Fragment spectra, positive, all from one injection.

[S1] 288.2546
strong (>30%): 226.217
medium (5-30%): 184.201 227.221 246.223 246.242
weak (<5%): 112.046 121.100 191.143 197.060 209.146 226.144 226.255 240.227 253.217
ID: Ion formula probably C16H34NO3+. This scan alone may not settle the call. tR 318 s.

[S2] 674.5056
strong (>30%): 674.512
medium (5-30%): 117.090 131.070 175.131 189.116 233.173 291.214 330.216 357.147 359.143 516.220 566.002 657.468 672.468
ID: Small ions: 131.070 C6H11O3+. No confident formula. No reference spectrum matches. tR 317 s.

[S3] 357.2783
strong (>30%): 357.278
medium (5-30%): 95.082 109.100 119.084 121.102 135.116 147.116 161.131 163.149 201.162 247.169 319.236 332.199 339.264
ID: Composition C24H37O2+; not identified further. tR 316 s.

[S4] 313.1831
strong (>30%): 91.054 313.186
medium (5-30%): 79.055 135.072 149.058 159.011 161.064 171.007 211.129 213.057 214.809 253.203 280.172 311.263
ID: Small ions: 91.054 C7H7+. Possible markers: 91.054 (benzyl or tropylium). No confident formula. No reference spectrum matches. tR 321 s.

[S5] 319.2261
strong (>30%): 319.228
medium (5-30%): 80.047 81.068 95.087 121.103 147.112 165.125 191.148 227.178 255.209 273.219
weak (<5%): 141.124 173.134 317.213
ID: Mass differences fit CH2O2 to 273.219, CH2O2 + H2O to 255.209. No confident formula. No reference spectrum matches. tR 319 s.

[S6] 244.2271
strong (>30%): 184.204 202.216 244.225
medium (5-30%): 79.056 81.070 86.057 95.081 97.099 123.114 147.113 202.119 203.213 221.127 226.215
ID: C14H30NO2+; most likely C14H29NO2 as [M+H]+. No structure assigned. tR 317 s.

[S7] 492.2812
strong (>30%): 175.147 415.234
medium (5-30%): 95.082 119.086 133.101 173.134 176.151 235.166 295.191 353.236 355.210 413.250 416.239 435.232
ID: C23H42NO10+; most likely C23H38O10 as [M+NH4]+. No structure assigned. This scan alone may not settle the call. tR 324 s.
Annotated peaks: m/z 133.101 C10H13+; m/z 175.147 C13H19+; m/z 295.191 C20H25NO+•; m/z 355.210 C19H31O6+ loss of C4H11NO4; m/z 413.250 C22H37O7+ loss of CH5NO3

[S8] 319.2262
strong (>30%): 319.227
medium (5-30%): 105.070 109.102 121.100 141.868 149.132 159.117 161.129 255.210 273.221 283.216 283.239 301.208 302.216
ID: Mass differences fit CH2O2 + H2O to 255.210. Small ions: 149.132 C11H17+, 121.100 C9H13+, 105.070 C8H9+. No confident formula. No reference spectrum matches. tR 318 s.

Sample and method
Organism: Homo sapiens
MS platform: maXis
Study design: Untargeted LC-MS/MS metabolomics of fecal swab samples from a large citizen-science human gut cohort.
Clinical group: unhealthy (not otherwise specified)
Material: feces
Extract: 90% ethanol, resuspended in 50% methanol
Project: AmericanGut3K dataset
